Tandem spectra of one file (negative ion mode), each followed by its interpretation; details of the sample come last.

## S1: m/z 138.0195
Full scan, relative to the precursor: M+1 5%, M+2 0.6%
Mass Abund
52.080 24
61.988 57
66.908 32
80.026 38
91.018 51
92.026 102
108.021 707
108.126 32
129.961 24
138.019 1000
Ion C6H4NO3-, likely [M-H]- of C6H5NO3; structure open. Retention 2.8 min. Energy setting: 35.

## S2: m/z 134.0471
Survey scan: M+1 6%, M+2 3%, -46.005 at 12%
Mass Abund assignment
65.012 110
65.014 164 C3HN2- loss of C2H3N3
68.938 116
71.013 222
92.025 277 C4H2N3- loss of CH2N2
99.925 198
107.036 513 C4H3N4- loss of HCN
128.904 105
134.047 1000 C5H4N5- (precursor)
Composition C5H4N5-; not identified further. A better scan would help confirm this. Retention 2.8 min. Energy setting: 35.

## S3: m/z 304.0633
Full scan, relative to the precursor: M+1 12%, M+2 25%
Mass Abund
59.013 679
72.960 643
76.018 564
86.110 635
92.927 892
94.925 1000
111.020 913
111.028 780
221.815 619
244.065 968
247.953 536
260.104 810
Best ion formula, uncertain: C10H13ClN5O4-. What was isolated is the M+2 isotope of that ion. Retention 2.8 min. Energy setting: 35.

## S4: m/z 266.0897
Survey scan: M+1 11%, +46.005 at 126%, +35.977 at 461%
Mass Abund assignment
87.049 66
105.992 70
108.901 227
110.899 137
134.047 1000 C5H4N5-
[M-H]- of C10H13N5O4; a weak lead is Adenosine, Nc1ncnc2c1ncn2C1OC(CO)C(O)C1O or something close to it. Retention 2.8 min. Energy setting: 35.
Candidates for C10H13N5O4 [M-H]-, with the chance of each: 0.33 Adenosine, Nc1ncnc2c1ncn2C1OC(CO)C(O)C1O; 0.06 4-(6-aminopurin-9-yl)-2-(hydroxymethyl)oxolane-3,4-diol, Nc1ncnc2c1ncn2C1(O)COC(CO)C1O; 0.61 not listed

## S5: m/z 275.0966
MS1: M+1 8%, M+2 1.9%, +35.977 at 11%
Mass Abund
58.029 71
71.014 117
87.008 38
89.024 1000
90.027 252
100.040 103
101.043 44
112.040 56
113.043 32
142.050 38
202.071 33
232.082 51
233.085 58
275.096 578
Ion C11H16NO7-, likely [M-H]- of C11H17NO7; structure open. What was isolated is the M+1 isotope of that ion. Retention 2.8 min. Energy setting: 35.

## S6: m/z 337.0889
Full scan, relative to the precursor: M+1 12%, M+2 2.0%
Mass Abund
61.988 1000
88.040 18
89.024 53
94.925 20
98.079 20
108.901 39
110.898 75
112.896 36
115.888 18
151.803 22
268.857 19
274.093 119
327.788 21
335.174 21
Formula candidates: C11H17N2O10- (43% of fragment height). Retention 2.8 min. Energy setting: 35.

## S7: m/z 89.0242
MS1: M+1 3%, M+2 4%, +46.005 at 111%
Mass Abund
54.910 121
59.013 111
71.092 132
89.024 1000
Composition C3H5O3-; not identified further. A better scan would help confirm this. Retention 2.8 min. Energy setting: 35.

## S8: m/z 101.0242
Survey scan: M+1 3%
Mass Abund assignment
57.034 152 C3H5O- loss of CO2
59.014 1000 C2H3O2- loss of C2H2O
69.094 80
Best ion formula, uncertain: C4H5O3-. Retention 2.8 min. Energy setting: 35.

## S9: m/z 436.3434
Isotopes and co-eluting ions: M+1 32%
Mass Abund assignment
59.014 1000 C2H3O2-
69.029 34
88.040 161 C3H6NO2-
92.927 27
110.898 34
146.082 70 C6H12NO3-
152.995 29
154.043 29
159.937 26
218.103 185
256.091 37
388.945 29
Best ion formula, uncertain: C26H46NO4-. A better scan would help confirm this. Retention 2.9 min. Energy setting: 35.

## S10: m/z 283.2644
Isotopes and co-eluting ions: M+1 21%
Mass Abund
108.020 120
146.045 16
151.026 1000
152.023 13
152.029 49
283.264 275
Best ion formula, uncertain: C18H35O2-. Much of the strong signal is not assigned to this ion. Retention 2.9 min. Energy setting: 35.

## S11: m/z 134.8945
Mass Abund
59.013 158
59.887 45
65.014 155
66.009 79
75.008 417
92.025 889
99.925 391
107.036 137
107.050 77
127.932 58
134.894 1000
No confident match or formula. The spectrum may be mixed. Retention 2.9 min. Energy setting: 35.

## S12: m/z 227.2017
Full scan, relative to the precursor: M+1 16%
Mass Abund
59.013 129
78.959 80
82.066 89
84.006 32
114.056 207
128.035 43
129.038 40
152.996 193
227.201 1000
Ion C14H27O2-, likely [M-H]- of C14H28O2; structure open. Retention 2.9 min. Energy setting: 35.

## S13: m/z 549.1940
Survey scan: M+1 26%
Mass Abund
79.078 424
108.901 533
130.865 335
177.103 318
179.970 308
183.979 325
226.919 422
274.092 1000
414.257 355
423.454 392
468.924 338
Composition C22H33N2O14-; not identified further. This ion alone may not settle the call. Much of the strong signal is not assigned to this ion. Retention 2.9 min. Energy setting: 35.

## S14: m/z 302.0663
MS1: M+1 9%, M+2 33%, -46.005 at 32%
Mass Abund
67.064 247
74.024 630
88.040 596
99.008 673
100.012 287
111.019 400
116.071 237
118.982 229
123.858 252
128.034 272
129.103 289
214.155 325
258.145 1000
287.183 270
Best ion formula, uncertain: C10H13ClN5O4-. A better scan would help confirm this. Retention 2.9 min. Energy setting: 35.

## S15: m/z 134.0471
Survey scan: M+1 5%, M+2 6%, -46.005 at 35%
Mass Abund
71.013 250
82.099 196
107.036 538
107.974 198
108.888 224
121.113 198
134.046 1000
Best ion formula, uncertain: C5H4N5-. Possibly formed in the source. Retention 2.9 min. Energy setting: 35.

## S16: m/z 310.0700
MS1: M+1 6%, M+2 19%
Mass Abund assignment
78.959 124 CClO2-
88.040 241 C3H6NO2-
89.024 542 C3H5O3-
94.082 92
130.993 94
149.976 103
149.984 90
150.003 112 C3H4NO6-
150.012 85
150.021 102
163.848 81
244.131 156
274.093 1000 C11H16NO7- loss of HCl
274.140 435
Ion C11H17ClNO7-, likely [M+Cl]- of C11H17NO7; structure open. A better scan would help confirm this. Retention 2.9 min. Energy setting: 35.
Candidates for C11H17NO7 [M+Cl]-, with the chance of each: 0.39 CC(O)=NC1C2OCC(O2)C(O)C1OC(C)C(=O)O; 0.03 CC(=O)NC1C2COC(O2)C(O)C1OC(C)C(=O)O; 0.58 not listed

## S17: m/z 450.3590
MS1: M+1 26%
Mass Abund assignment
59.014 1000 C2H3O2-
110.898 13
151.026 26
197.845 12
198.921 12
239.228 12
253.217 46 C16H29O2-
283.068 23
352.780 12
378.382 12
414.235 14
Best ion formula, uncertain: C27H48NO4-. Retention 2.9 min. Energy setting: 35.

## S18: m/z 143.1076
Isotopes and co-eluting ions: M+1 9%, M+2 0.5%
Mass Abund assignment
53.020 34
59.014 979 C2H3O2- loss of C6H12
79.915 34
112.044 35
143.107 1000 C8H15O2- (precursor)
Ion C8H15O2-, likely [M-H]- of C8H16O2; structure open. Retention 3.0 min. Energy setting: 35.
Candidates for C8H16O2 [M-H]-, with the chance of each: 0.25 Hexyl acetate, CCCCCCOC(C)=O; 0.75 not listed

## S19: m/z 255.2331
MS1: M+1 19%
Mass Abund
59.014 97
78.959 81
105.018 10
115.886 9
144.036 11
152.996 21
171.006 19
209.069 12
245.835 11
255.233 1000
Best ion formula, uncertain: C16H31O2-. Retention 3.0 min. Energy setting: 35.

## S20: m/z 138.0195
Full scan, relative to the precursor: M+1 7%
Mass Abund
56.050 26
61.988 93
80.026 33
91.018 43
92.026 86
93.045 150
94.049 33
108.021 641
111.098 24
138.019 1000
Composition C6H4NO3-; not identified further. Retention 3.0 min. Energy setting: 35.

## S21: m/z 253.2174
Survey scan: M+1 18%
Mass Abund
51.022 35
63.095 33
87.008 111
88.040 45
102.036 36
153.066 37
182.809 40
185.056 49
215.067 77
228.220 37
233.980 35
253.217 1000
Best ion formula, uncertain: C16H29O2-. Retention 3.0 min. Energy setting: 35.

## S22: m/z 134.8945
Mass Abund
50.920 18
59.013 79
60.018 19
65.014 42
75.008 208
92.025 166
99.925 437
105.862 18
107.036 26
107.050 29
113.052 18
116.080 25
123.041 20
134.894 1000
Unknown. Retention 3.0 min. Energy setting: 35.

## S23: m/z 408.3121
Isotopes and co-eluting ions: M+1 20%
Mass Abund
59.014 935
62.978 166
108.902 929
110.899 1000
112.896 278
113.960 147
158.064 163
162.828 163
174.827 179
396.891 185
Best ion formula, uncertain: C24H42NO4-. A better scan would help confirm this. Much of the strong signal is not assigned to this ion. Retention 3.0 min. Energy setting: 35.

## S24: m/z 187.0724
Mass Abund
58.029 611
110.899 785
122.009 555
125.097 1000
Best ion formula, uncertain: C7H11N2O4-. Much of the strong signal is not assigned to this ion. The spectrum may be mixed. Retention 3.0 min. Energy setting: 35.

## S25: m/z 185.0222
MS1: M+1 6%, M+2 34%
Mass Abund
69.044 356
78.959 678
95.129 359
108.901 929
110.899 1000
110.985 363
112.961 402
Composition C4H10O6P-; not identified further. A better scan would help confirm this. Much of the strong signal is not assigned to this ion. Retention 3.0 min. Energy setting: 35.

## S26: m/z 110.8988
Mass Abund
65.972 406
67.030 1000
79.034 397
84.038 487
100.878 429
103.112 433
Likely inorganic or metal-containing ion. A better scan would help confirm this. Retention 3.0 min. Energy setting: 35.

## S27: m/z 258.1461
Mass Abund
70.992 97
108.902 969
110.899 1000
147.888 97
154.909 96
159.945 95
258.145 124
Composition C11H20N3O4-; not identified further. A better scan would help confirm this. Much of the strong signal is not assigned to this ion. The spectrum may be mixed. Retention 3.0 min. Energy setting: 35.

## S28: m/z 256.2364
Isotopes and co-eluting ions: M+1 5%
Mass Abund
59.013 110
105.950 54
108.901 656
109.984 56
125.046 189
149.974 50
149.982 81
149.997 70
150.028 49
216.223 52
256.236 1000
Composition C16H31O2-; not identified further. What was isolated is the M+1 isotope of that ion. Retention 3.0 min. Energy setting: 35.

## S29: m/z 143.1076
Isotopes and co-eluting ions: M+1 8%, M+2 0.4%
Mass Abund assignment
59.013 1000 C2H3O2- loss of C6H12
69.989 35
70.958 29
105.913 27
143.107 886 C8H15O2- (precursor)
Ion C8H15O2-, likely [M-H]- of C8H16O2; structure open. Retention 3.0 min. Energy setting: 35.
Candidates for C8H16O2 [M-H]-, with the chance of each: 0.25 Hexyl acetate, CCCCCCOC(C)=O; 0.75 not listed

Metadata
Species: Vibrio cholerae
Mass spectrometer: Thermo Fusion Orbitrap
Material: bacterial cells
Strain: N16961 background
Method: hilic neg
Sample: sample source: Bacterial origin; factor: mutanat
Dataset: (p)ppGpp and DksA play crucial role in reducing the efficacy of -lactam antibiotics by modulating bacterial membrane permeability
